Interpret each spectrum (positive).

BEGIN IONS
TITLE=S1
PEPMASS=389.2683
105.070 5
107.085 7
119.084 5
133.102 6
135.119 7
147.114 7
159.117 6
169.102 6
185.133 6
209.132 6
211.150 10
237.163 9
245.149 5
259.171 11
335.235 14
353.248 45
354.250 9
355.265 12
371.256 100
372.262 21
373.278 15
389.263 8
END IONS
Tentatively 2b-Hydroxycholate, CC(CCC(=O)O)C1CCC2C3C(O)CC4CC(O)C(O)CC4(C)C3CC(O)C12C or a related isomer (C24H40O6, [M+H-2H2O]+). Class: Steroids and steroid derivatives. Retention 270 s.
Assigned peaks: m/z 371.256 C24H35O3+ (H2O lost); m/z 353.248 C24H33O2+ (2 H2O lost); m/z 335.235 C24H31O+ (3 H2O lost); m/z 259.171 C17H23O2+ (C7H14O2 lost); m/z 209.132 C16H17+ (C8H20O4 lost); m/z 185.133 C14H17+; m/z 169.102 C13H13+; m/z 159.117 C12H15+; m/z 133.102 C10H13+; m/z 107.085 C8H11+; m/z 105.070 C8H9+

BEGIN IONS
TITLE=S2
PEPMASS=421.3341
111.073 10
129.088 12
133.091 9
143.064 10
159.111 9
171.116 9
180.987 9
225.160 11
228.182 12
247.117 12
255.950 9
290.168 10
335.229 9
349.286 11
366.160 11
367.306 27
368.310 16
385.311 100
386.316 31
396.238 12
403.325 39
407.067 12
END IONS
Ion formula probably C26H45O4+. Retention 267 s.

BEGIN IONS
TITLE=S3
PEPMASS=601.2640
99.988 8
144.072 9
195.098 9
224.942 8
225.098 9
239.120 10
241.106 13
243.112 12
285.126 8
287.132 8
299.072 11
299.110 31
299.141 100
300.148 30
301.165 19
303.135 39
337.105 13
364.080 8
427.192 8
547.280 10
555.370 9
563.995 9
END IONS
Likely formula C33H36N4O7 ([M+H]+, ion C33H37N4O7+). Class: Tetrapyrroles and derivatives. A better scan would help confirm this. Retention 267 s.
Assigned peaks: m/z 427.192 C28H27O4+ (C5H10N4O3 lost); m/z 364.080 C20H14NO6+; m/z 303.135 C16H19N2O4+; m/z 300.148 C20H18N3+; m/z 299.141 C17H19N2O3+; m/z 299.072 C20H11O3+; m/z 285.126 C21H17O+; m/z 243.112 C14H15N2O2+; m/z 241.106 C12H17O5+; m/z 239.120 C15H15N2O+; m/z 195.098 C6H15N2O5+

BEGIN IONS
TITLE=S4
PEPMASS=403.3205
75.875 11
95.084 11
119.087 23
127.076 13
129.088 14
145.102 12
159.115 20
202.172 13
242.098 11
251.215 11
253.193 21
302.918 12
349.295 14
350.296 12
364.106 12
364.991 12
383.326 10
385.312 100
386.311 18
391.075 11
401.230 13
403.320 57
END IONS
Ion formula C26H43O3+; adduct and structure open. Much of the strong signal is not assigned to this ion. Retention 268 s.

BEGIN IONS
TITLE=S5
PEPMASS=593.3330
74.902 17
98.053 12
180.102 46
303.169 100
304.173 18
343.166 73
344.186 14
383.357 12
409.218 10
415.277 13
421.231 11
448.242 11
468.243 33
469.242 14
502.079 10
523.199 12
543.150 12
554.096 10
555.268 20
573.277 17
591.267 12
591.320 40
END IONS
Likely formula C33H44N4O6 ([M+H]+, ion C33H45N4O6+). Class: Tetrapyrroles and derivatives. Retention 277 s.
Ranked candidates for C33H44N4O6 [M+H]+: Urobilinogen, CCC1=C(C)C(Cc2[nH]c(Cc3[nH]c(CC4NC(=O)C(C)=C4CC)c(C)c3CCC(=O)O)c(CCC(=O)O)c2C)NC1=O (0.46); CCC1=C(C)C(Cc2[nH]c(Cc3[nH]c(CC4NC(=O)C(CC)=C4C)c(C)c3CCC(=O)O)c(CCC(=O)O)c2C)NC1=O (0.04); CCC1=C(C)C(Cc2[nH]c(Cc3[nH]c(C=C4NC(=O)C(C)C4CC)c(C)c3CCC(=O)O)c(CCC(=O)O)c2C)NC1=O (0.03); other (0.47)
Assigned peaks: m/z 469.242 C25H33N4O5+ (C8H12O lost); m/z 421.231 C22H33N2O6+ (C11H12N2 lost); m/z 344.186 C20H26NO4+; m/z 343.166 C19H23N2O4+; m/z 303.169 C17H23N2O3+; m/z 180.102 C10H14NO2+

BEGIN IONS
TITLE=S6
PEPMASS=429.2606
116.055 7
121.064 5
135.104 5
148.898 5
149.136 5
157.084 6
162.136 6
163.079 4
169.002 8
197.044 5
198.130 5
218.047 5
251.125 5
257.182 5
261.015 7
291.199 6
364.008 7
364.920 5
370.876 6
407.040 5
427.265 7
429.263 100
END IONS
Ion formula probably C24H38NaO5+. A better scan would help confirm this. Retention 256 s.

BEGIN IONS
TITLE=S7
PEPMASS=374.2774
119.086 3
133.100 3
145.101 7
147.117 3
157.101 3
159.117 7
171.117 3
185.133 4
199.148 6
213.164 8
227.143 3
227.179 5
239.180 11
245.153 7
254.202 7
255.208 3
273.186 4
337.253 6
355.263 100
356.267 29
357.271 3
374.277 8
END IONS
Fragments with one fitting formula: 159.117 C12H15+, 145.101 C11H13+. Retention 272 s.

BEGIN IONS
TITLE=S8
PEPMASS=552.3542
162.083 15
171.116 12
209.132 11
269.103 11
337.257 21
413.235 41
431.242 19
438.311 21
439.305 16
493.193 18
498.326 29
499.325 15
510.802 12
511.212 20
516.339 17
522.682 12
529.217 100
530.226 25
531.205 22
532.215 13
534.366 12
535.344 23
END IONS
Not annotated. Retention 261 s.

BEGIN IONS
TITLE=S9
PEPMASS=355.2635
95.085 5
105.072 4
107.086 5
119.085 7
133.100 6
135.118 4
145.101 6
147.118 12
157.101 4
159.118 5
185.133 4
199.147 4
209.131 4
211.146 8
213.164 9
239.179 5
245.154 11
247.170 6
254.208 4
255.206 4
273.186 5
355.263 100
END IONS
Likely formula C24H38O4 ([M+H-2H2O]+, ion C24H35O2+). Class: Steroids and steroid derivatives. Retention 270 s.
Ranked candidates for C24H38O4 [M+H-2H2O]+: Apocholic acid, CC(CCC(=O)O)C1CCC2=C3CCC4CC(O)CCC4(C)C3CC(O)C21C (0.30); CC(CCC(=O)O)C1CCC2C3C(O)CC4CCC=CC4(C)C3CC(O)C12C (0.15); other (0.55)
Assigned peaks: m/z 355.263 C24H35O2+ precursor; m/z 273.186 C18H25O2+ (C6H10 lost); m/z 247.170 C16H23O2+ (C8H12 lost); m/z 245.154 C16H21O2+ (C8H14 lost); m/z 239.179 C18H23+ (C6H12O2 lost); m/z 213.164 C16H21+ (C8H14O2 lost); m/z 199.147 C15H19+ (C9H16O2 lost); m/z 185.133 C14H17+ (C10H18O2 lost); m/z 159.118 C12H15+ (C12H20O2 lost); m/z 157.101 C12H13+ (C12H22O2 lost); m/z 147.118 C11H15+; m/z 145.101 C11H13+; m/z 133.100 C10H13+; m/z 119.085 C9H11+; m/z 107.086 C8H11+; m/z 95.085 C7H11+

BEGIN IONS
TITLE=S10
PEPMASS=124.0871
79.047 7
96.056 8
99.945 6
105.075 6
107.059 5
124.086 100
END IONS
Likely formula C6H9N3 ([M+H]+, ion C6H10N3+). Retention 283 s.

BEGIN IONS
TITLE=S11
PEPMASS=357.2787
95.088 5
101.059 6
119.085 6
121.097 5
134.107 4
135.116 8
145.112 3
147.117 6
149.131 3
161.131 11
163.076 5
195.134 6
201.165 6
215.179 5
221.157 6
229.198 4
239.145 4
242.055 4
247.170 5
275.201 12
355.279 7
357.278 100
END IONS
Ion formula C24H37O2+; adduct and structure open. Retention 263 s.

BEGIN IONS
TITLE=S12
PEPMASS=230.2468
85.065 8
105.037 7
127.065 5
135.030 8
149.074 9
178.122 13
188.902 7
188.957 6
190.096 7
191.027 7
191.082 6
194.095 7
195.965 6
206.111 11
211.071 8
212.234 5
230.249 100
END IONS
Ion formula probably C14H32NO+. A better scan would help confirm this. Retention 278 s.

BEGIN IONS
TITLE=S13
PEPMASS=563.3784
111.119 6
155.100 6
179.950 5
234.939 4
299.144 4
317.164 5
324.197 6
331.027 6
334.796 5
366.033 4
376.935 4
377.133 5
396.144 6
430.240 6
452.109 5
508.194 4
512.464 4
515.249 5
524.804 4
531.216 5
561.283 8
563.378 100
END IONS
Ion formula probably C27H56NaO10+. Another ion of the same compound would help confirm this. Retention 276 s.

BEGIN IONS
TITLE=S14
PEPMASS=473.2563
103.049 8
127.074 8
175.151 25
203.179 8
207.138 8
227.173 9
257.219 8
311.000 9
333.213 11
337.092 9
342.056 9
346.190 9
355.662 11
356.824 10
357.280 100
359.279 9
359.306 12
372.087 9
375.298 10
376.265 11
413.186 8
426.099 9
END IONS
Likely formula C24H40O7S ([M+H]+, ion C24H41O7S+). Class: Steroids and steroid derivatives. Retention 263 s.
Assigned peaks: m/z 359.279 C20H39O5+ (C4H2O2S lost); m/z 357.280 C21H41O2S+ (C3O5 lost); m/z 207.138 C13H19O2+; m/z 203.179 C15H23+; m/z 175.151 C10H23S+; m/z 127.074 C7H11O2+

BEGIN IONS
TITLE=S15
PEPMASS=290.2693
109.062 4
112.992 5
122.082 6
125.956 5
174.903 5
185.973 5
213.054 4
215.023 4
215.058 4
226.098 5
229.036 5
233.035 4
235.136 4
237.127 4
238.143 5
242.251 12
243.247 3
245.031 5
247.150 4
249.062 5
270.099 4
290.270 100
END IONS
Ion formula probably C16H36NO3+. Retention 281 s.

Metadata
Source: Homo sapiens
Acquired on: impact
Preparation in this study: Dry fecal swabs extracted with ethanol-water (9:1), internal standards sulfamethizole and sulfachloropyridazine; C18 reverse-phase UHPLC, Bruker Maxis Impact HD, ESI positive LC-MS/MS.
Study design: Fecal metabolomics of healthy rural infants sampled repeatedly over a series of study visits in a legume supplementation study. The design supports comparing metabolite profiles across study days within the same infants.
Sample metadata: material: feces; extract: ethanol-water (9:1); clinical group: healthy; method: C18 reverse phase, ESI positive, Maxis Impact HD; time: day 12
Title: Malawi Legume Study
Tags: Stool, metabolomics
Repository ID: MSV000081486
